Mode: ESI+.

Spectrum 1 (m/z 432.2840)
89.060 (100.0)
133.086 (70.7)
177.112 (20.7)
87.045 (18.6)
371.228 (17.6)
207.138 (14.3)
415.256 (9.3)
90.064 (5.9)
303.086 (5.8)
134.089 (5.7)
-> Fragments with one fitting formula: 89.060 C4H9O2+, 87.045 C4H7O2+. Observed at 2.0 min.

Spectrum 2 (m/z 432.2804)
89.060 (100.0) C4H9O2+ (piece *CCOCCO)
133.086 (70.6)
177.112 (20.5)
415.254 (18.7) C18H39O10+ (loss of NH3)
87.045 (5.5) C4H7O2+
134.089 (5.5)
416.257 (5.4)
90.063 (4.7)
221.138 (3.8)
-> Likely Nonaethylene glycol, OCCOCCOCCOCCOCCOCCOCCOCCOCCO (C18H38O10, [M+NH4]+). Observed at 2.1 min.
Possible structures for C18H38O10 [M+NH4]+ (probability): Nonaethylene glycol, OCCOCCOCCOCCOCCOCCOCCOCCOCCO, p=0.88; not listed, p=0.12

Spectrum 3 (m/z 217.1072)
155.070 (100.0) C8H11O3+ (loss of C2H6O2)
217.107 (60.3) C10H17O5+ (precursor)
200.128 (34.3)
111.044 (24.2) C6H7O2+
182.118 (22.3)
83.050 (13.9) C5H7O+
144.081 (13.0)
173.081 (12.3) C8H13O4+ (loss of C2H4O)
156.073 (10.2)
129.055 (8.7) C6H9O3+ (loss of C4H8O2)
-> Ion formula probably C10H17O5+. Observed at 1.8 min.

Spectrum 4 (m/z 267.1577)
267.157 (100.0) C13H24NaO4+ (precursor)
249.116 (44.9)
137.132 (22.7) C10H17+
99.045 (16.0) C5H7O2+
249.151 (13.6)
213.115 (12.0)
250.119 (11.6)
81.071 (11.3) C6H9+
95.086 (10.9) C7H11+
159.080 (10.8)
-> Ion C13H24NaO4+, likely [M+Na]+ of C13H24O4; structure open. A better scan would help confirm this. Observed at 2.3 min.

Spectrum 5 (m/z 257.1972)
240.170 (100.0) C12H22N3O2+ (loss of NH3)
197.165 (67.3) C11H21N2O+ (loss of CH4N2O)
137.132 (22.8) C10H17+
241.174 (17.1)
198.168 (10.7)
81.070 (4.8) C6H9+
180.138 (4.7) C11H18NO+ (loss of CH7N3O)
95.086 (3.7)
123.117 (3.3)
-> Tentatively [3-[(carbamoylamino)methyl]-3,5,5-trimethylcyclohexyl]urea, CC1(C)CC(NC(N)=O)CC(C)(CNC(N)=O)C1 (C12H24N4O2, [M+H]+). Observed at 2.3 min.
Possible structures for C12H24N4O2 [M+H]+ (probability): [3-[(carbamoylamino)methyl]-3,5,5-trimethylcyclohexyl]urea, CC1(C)CC(NC(N)=O)CC(C)(CNC(N)=O)C1, p=0.67; not listed, p=0.33

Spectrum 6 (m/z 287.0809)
177.067 (100.0) C7H14O3P+ (piece *CC1(CC)COP(C)(=O)OC1)
287.081 (32.5) C9H21O6P2+ (precursor)
97.005 (12.9) CH6O3P+
178.071 (9.1)
99.081 (7.9) C6H11O+
81.070 (7.2) C6H9+
135.021 (5.3) C4H8O3P+
111.021 (4.0) C2H8O3P+
-> Likely CCC1(COP(C)(=O)OC)COP(C)(=O)OC1 (C9H20O6P2, [M+H]+). Observed at 2.0 min.
Possible structures for C9H20O6P2 [M+H]+ (probability): CCC1(COP(C)(=O)OC)COP(C)(=O)OC1, p=0.78; not listed, p=0.22

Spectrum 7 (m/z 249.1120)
249.112 (100.0) C14H17O4+ (precursor)
102.055 (31.7)
159.080 (23.8) C11H11O+ (loss of C3H6O3)
187.075 (22.9) C12H11O2+ (loss of C2H6O2)
131.086 (15.3) C10H11+
189.091 (12.7) C12H13O2+ (loss of C2H4O2)
131.070 (12.7) C6H11O3+
204.079 (10.4) C12H12O3+•
231.101 (9.8) C14H15O3+ (loss of H2O)
161.096 (9.8) C11H13O+ (loss of C3H4O3)
-> Composition C14H17O4+; not identified further. Observed at 2.1 min.

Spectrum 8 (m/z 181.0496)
181.049 (100.0) C9H9O4+ (precursor)
137.132 (21.9)
123.044 (18.9) C7H7O2+ (loss of C2H2O2)
171.065 (17.9)
163.039 (16.0) C9H7O3+ (loss of H2O)
95.050 (15.0) C6H7O+ (loss of C3H2O3)
121.101 (8.9)
81.070 (6.7) C6H9+ (loss of C3O4)
95.086 (6.6)
123.081 (6.0)
-> Composition C9H9O4+; not identified further. Possibly formed in the source. Observed at 2.4 min.

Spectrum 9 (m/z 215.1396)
215.139 (100.0) C10H19N2O3+ (precursor)
155.107 (85.4) C9H15O2+ (loss of CH4N2O)
198.149 (58.4)
86.061 (20.8) C4H8NO+
95.086 (19.8) C7H11+
154.123 (15.7) C9H16NO+ (loss of CH3NO2)
85.040 (14.2) C3H5N2O+
87.045 (12.8) C4H7O2+
156.110 (10.3)
109.101 (9.1) C8H13+
-> Tentatively Dethiobiotin, CC1NC(=O)NC1CCCCCC(=O)O (C10H18N2O3, [M+H]+). Observed at 2.0 min.
Possible structures for C10H18N2O3 [M+H]+ (probability): Dethiobiotin, CC1NC(=O)NC1CCCCCC(=O)O, p=0.61; not listed, p=0.39

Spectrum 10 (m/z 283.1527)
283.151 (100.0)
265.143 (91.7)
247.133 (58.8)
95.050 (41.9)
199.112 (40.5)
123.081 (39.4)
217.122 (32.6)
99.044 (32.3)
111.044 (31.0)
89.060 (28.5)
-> Losses from the precursor: H2O to 265.143, 2 H2O to 247.133. Fragments with one fitting formula: 123.081 C8H11O+, 111.044 C6H7O2+, 99.044 C5H7O2+, 95.050 C6H7O+, 89.060 C4H9O2+. Observed at 2.1 min.

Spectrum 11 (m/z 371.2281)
89.060 (100.0) C4H9O2+ (piece *CCOCCO)
133.086 (55.4)
103.039 (23.5) C4H7O3+
177.112 (12.0)
87.045 (7.1) C4H7O2+
90.063 (5.7)
134.089 (4.3)
147.065 (3.8)
279.144 (3.8)
371.228 (3.7) C16H35O9+ (precursor)
-> Likely Octaethylene glycol, OCCOCCOCCOCCOCCOCCOCCOCCO (C16H34O9, [M+H]+). Observed at 2.0 min.
Possible structures for C16H34O9 [M+H]+ (probability): Octaethylene glycol, OCCOCCOCCOCCOCCOCCOCCOCCO, p=0.90; not listed, p=0.10

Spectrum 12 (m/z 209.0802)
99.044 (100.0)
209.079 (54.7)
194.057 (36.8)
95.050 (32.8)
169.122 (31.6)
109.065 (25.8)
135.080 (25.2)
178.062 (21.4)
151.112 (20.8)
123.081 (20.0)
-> Losses from the precursor: C2H2O3 to 135.080, C3H2O3 to 123.081. Ranked ion formulas (unconfirmed): C11H13O4+ (score 0.72, explains 88%). If C11H13O4+: peaks explained: 135.080 C9H11O+, 123.081 C8H11O+, 109.065 C7H9O+, 99.044 C5H7O2+, 95.050 C6H7O+. Observed at 1.9 min.

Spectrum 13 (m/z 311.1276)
103.039 (100.0) C4H7O3+
211.075 (78.1) C14H11O2+
89.060 (64.4)
133.086 (32.0)
253.086 (15.6) C16H13O3+ (loss of C3H6O)
87.045 (14.9) C4H7O2+
212.079 (13.1)
225.091 (11.3) C15H13O2+ (loss of C4H6O2)
103.076 (11.1) C5H11O2+
267.180 (10.0)
-> Ion formula probably C19H19O4+. This spectrum alone may not be enough to confirm it. Observed at 2.0 min.

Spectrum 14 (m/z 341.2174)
89.060 (100.0) C4H9O2+
103.076 (97.8) C5H11O2+
87.045 (52.3) C4H7O2+
133.086 (51.6)
181.049 (30.0)
147.102 (24.9) C7H15O3+
103.039 (18.4) C4H7O3+
177.112 (9.0)
117.055 (6.6) C5H9O3+
104.079 (6.1)
-> Tentatively COCCOCCOCCOCCOCCOCCOCCO (C15H32O8, [M+H]+). Observed at 2.2 min.
Possible structures for C15H32O8 [M+H]+ (probability): COCCOCCOCCOCCOCCOCCOCCO, p=0.67; not listed, p=0.33

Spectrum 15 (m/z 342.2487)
89.060 (100.0) C4H9O2+
133.086 (71.0)
103.039 (45.8) C4H7O3+
297.190 (40.5) C13H29O7+ (loss of C2H7N)
87.045 (37.6) C4H7O2+
103.076 (22.7) C5H11O2+
181.050 (20.2)
177.112 (19.7)
327.201 (18.9)
131.070 (12.9) C6H11O3+
-> Ion C15H36NO7+, likely [M+NH4]+ of C15H32O7; structure open. Observed at 2.0 min.

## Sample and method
Sample origin: Homo sapiens
MS platform: Q Exactive
Preparation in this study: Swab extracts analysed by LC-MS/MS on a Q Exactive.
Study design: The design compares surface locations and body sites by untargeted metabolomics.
Area: left
Material: skin swab
Title: MS Human habitat Group 3
Keywords: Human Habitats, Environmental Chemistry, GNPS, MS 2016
